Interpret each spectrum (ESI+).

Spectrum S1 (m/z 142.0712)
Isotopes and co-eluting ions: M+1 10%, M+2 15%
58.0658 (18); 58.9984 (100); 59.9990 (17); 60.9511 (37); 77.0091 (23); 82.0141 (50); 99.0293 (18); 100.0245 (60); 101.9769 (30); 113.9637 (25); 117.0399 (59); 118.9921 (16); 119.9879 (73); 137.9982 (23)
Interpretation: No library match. No formula scored well. Neutral losses: C3H6 to 100.0245. Retention 317 s. Collision energy 40.

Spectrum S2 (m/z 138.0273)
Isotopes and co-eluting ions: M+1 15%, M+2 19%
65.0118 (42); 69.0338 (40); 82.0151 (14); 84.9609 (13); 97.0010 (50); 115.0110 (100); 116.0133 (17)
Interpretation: Likely magnesium adduct ion: MgC4H6N2O2+. Estimated probability 0.81. Retention 317 s. Collision energy 40.

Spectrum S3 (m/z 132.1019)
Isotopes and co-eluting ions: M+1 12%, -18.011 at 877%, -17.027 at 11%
86.0967 (100) [C5H12N+ (CH2O2 lost)]; 87.1003 (10); 90.9035 (19); 91.0553 (8); 105.0701 (23); 132.1019 (13) [C6H14NO2+ (precursor)]
Interpretation: Ion C6H14NO2+, likely [M+H]+ of C6H13NO2; structure open. Class: Carboxylic acids and derivatives. Estimated probability 0.79. Retention 317 s. Collision energy 40.
Structure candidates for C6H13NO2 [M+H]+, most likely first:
- Leucine, CC(C)CC(N)C(=O)O: 0.27
- not listed: 0.73

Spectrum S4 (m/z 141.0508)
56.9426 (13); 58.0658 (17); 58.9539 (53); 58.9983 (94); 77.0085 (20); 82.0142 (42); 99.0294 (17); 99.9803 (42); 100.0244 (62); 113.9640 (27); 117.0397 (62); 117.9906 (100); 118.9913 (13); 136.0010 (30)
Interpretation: Likely magnesium adduct ion: MgC4H9N2O2+. Estimated probability 0.75. The spectrum may be mixed. Retention 317 s. Collision energy 40.

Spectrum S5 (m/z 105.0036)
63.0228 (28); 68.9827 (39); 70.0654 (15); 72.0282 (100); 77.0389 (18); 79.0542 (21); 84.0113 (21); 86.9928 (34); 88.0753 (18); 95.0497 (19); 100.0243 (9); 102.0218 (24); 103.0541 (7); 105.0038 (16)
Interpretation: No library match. No formula scored well. Neutral losses: H2O to 86.9928, 2 H2O to 68.9827. The spectrum may be mixed. Retention 317 s. Collision energy 40.

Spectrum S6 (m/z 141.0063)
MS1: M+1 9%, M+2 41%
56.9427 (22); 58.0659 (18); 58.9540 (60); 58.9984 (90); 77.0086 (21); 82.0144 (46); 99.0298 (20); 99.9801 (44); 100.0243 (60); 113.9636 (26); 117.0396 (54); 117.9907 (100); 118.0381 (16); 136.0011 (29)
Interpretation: Likely magnesium adduct ion: MgC4H6N2Cl+. Estimated probability 0.73. Retention 317 s. Collision energy 40.

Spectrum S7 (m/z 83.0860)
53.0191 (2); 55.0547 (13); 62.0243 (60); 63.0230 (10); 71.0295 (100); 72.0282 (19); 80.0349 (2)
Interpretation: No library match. No formula scored well. Low-mass fragments fit 55.0547 C4H7+. The spectrum may be mixed. Retention 317 s. Collision energy 40.

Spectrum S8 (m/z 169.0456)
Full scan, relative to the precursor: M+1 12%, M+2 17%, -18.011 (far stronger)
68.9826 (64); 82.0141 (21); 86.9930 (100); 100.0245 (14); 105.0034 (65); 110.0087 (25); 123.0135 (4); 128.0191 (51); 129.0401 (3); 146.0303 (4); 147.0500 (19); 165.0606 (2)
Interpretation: Likely magnesium adduct ion: MgC5H9N2O3+. Estimated probability 0.87. Retention 317 s. Collision energy 40.

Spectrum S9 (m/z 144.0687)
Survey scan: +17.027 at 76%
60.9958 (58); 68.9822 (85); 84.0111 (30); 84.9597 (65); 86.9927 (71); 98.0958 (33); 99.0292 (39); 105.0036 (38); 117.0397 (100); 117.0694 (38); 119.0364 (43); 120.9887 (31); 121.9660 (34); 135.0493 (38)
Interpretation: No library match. No formula scored well. Retention 317 s. Collision energy 40.

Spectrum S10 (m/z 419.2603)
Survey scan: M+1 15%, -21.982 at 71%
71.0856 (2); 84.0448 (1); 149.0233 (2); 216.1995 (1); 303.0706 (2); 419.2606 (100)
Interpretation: Best ion formula, uncertain: C19H40NaO8+. Another ion of the same compound would help confirm this. Retention 317 s. Collision energy 40.

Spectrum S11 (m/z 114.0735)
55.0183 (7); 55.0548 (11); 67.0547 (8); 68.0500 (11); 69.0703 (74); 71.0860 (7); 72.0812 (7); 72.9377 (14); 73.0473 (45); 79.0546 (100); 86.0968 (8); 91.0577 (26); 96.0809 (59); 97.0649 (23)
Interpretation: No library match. No formula scored well. The spectrum may be mixed. Retention 318 s. Collision energy 40.

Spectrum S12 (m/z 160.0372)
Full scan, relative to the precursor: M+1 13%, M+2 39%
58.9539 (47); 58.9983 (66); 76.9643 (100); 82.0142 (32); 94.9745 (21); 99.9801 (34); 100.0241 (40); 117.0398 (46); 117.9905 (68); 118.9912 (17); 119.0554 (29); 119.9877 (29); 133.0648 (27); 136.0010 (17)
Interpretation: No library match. No formula scored well. Neutral losses: C3H6 to 117.9905. Retention 318 s. Collision energy 40.

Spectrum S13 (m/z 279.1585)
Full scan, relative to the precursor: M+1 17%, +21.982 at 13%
57.0704 (8) [C4H9+]; 121.0288 (3); 149.0231 (100) [C8H5O3+]; 150.0266 (6)
Interpretation: Tentatively Dibutyl phthalate, CCCCOC(=O)c1ccccc1C(=O)OCCCC or a related isomer (C16H22O4, [M+H]+). Class: Benzene and substituted derivatives. Estimated probability 0.56. Retention 318 s. Collision energy 40.
Structure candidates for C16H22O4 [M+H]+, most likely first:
- Dibutyl phthalate, CCCCOC(=O)c1ccccc1C(=O)OCCCC: 0.56
- Diisobutyl phthalate, CC(C)COC(=O)c1ccccc1C(=O)OCC(C)C: 0.08
- not listed: 0.36

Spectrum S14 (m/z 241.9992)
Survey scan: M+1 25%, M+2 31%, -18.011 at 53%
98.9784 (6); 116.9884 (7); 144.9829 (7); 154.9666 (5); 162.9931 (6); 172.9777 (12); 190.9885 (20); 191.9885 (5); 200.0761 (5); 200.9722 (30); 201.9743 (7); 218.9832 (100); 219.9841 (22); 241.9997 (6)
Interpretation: Likely inorganic or metal-containing ion. Estimated probability 0.80. Retention 318 s. Collision energy 40.

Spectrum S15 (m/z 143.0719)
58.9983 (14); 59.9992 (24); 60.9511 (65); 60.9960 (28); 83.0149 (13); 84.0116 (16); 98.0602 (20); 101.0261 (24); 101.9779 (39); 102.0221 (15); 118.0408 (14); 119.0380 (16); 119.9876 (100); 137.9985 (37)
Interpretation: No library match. No formula scored well. The spectrum may be mixed. Retention 318 s. Collision energy 40.

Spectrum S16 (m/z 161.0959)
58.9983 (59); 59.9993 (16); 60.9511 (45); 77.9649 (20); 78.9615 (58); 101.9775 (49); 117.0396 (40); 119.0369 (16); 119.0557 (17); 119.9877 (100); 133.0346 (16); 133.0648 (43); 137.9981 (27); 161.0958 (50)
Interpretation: Best ion formula, uncertain: C11H13O+. Some main peaks are unassigned, so the spectrum may be mixed. The spectrum may be mixed. Retention 318 s. Collision energy 40.

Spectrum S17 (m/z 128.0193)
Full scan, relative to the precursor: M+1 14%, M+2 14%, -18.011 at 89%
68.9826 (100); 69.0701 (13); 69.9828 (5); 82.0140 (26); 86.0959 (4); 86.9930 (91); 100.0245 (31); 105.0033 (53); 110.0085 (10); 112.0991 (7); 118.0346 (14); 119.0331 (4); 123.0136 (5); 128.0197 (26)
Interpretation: Likely magnesium adduct ion: MgC3H6NO3+. Estimated probability 0.82. Retention 318 s. Collision energy 40.

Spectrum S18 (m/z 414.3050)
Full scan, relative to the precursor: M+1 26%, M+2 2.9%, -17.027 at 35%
57.0339 (4) [C3H5O+]; 59.0497 (44) [C3H7O+]; 87.0439 (9) [C4H7O2+]; 89.0600 (100) [C4H9O2+]; 90.0633 (4); 103.0752 (4) [C5H11O2+]; 117.0910 (3); 119.0855 (7) [C9H11+]; 147.1012 (52) [C7H15O3+]; 205.1435 (27) [C10H21O4+]; 240.9541 (4); 263.1848 (5); 397.2777 (18); 398.2858 (3)
Interpretation: Ion C19H44NO8+, likely [M+NH4]+ of C19H40O8; structure open. Estimated probability 0.75. Retention 318 s. Collision energy 40.

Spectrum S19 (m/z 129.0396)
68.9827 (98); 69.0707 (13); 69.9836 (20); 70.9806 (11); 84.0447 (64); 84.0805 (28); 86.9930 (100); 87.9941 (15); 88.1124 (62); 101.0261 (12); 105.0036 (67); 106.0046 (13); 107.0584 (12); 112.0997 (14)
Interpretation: Likely magnesium adduct ion: MgC4H9O3+. Estimated probability 0.91. The spectrum may be mixed. Retention 318 s. Collision energy 40.

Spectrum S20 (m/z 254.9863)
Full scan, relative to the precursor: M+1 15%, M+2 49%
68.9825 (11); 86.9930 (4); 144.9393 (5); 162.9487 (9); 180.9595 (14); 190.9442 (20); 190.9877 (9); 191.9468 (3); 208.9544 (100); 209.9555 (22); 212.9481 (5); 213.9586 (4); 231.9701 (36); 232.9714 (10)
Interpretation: Likely inorganic or metal-containing ion. Estimated probability 0.80. Retention 318 s. Collision energy 40.

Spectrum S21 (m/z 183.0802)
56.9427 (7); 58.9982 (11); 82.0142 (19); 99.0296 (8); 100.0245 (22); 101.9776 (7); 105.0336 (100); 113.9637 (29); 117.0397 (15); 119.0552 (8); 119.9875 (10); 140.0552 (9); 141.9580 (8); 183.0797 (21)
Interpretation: [M+H]+ of C13H10O, probably Benzophenone, O=C(c1ccccc1)c1ccccc1. The spectrum may be mixed. Retention 318 s. Collision energy 40.

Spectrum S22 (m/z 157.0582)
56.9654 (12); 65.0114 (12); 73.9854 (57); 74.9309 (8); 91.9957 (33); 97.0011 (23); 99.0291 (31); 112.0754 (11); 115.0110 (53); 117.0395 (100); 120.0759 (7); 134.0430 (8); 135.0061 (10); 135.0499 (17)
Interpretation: Likely magnesium adduct ion: MgC5H11NO3+. Estimated probability 0.92. Retention 318 s. Collision energy 40.

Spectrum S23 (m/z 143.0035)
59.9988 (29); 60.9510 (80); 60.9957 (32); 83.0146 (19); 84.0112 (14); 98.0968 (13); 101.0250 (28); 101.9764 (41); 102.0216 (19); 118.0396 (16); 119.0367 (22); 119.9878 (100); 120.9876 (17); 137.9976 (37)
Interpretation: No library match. No formula scored well. The spectrum may be mixed. Retention 318 s. Collision energy 40.

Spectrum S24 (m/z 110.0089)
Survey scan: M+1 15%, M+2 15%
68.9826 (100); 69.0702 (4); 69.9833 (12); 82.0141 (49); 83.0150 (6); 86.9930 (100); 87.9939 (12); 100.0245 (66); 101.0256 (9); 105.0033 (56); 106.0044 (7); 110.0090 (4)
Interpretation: Likely magnesium adduct ion: MgC3H4NO2+. Estimated probability 0.96. Retention 318 s. Collision energy 40.

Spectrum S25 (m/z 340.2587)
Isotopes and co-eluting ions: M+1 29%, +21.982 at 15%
69.0703 (14) [C5H9+]; 79.0542 (5) [C6H7+]; 89.0592 (3); 96.0810 (38) [C6H10N+]; 97.0650 (3) [C6H9O+]; 113.1074 (16) [C6H13N2+]; 114.0915 (44) [C6H12NO+]; 209.1647 (40) [C12H21N2O+]; 210.1667 (4); 226.1921 (4) [C12H24N3O+]; 227.1750 (19) [C12H23N2O2+]; 322.2481 (52) [C18H32N3O2+ (H2O lost)]; 323.2506 (10); 340.2591 (100) [C18H34N3O3+ (precursor)]
Interpretation: [M+H]+ of C18H33N3O3, probably O=C1CCCCCNC(=O)CCCCCNC(=O)CCCCCN1. Estimated probability 0.75. Retention 319 s. Collision energy 40.
Structure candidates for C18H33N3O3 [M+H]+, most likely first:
- O=C1CCCCCNC(=O)CCCCCNC(=O)CCCCCN1: 0.75
- not listed: 0.25

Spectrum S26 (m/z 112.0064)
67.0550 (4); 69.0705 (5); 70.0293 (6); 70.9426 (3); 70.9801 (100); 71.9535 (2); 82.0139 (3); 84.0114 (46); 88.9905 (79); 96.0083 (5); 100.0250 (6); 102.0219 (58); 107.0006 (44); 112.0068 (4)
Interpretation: Likely calcium adduct ion: CaC3H6NO+. Estimated probability 0.65. Retention 319 s. Collision energy 40.

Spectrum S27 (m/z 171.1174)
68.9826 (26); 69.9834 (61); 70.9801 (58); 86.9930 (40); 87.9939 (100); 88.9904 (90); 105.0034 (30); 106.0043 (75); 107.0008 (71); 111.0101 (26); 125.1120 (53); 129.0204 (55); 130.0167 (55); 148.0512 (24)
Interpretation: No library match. No formula scored well. Neutral losses: CH2O2 to 125.1120. The spectrum may be mixed. Retention 319 s. Collision energy 40.

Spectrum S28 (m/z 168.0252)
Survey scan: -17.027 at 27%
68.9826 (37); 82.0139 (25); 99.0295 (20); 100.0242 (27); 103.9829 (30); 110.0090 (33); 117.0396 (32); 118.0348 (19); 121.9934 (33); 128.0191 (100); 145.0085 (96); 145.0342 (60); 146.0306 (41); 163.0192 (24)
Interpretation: Likely magnesium adduct ion: MgC4H6N3O3+. Estimated probability 0.53. Retention 319 s. Collision energy 40.

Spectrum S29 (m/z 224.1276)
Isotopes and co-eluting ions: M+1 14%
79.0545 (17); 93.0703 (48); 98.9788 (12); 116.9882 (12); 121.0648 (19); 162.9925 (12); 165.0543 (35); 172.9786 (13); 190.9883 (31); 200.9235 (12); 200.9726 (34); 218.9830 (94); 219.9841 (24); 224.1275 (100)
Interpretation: Best ion formula, uncertain: C12H18NO3+. Some main peaks are unassigned, so the spectrum may be mixed. Retention 319 s. Collision energy 40.

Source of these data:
Organism: Homo sapiens
Acquired on: Thermo Q Exactive HF-X Orbitrap
Run details: strain: SNU-668 Erastin-resistant; method: positive ion mode; genotype: ESRP1 knockdown (shRNA); material: gastric cancer cells; treatment: Knockout; chromatography: Reversed phase; ACQUITY UPLC HSS T3 (100 x 2.1 mm, 1.8 µm)
Data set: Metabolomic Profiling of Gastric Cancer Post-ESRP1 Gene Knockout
